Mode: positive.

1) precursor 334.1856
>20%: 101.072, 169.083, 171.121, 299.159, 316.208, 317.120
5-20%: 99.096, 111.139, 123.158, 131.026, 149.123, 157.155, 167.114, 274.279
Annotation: The ion is C15H28NO7+. A better scan would help confirm this. Some main peaks are unassigned, so the spectrum may be mixed. tR 3.8 min.

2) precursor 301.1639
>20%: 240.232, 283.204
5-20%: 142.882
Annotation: Ion formula probably C15H25O6+. Another ion of the same compound would help confirm this. tR 3.8 min.

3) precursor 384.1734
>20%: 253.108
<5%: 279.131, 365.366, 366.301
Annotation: Ion formula probably C21H26N3O2S+. A better scan would help confirm this. tR 3.8 min.

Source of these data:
Instrument: LTQ Velos ETD
Method: LC-MS/MS lipidomics, positive mode
Run type: pooled QC
Dataset: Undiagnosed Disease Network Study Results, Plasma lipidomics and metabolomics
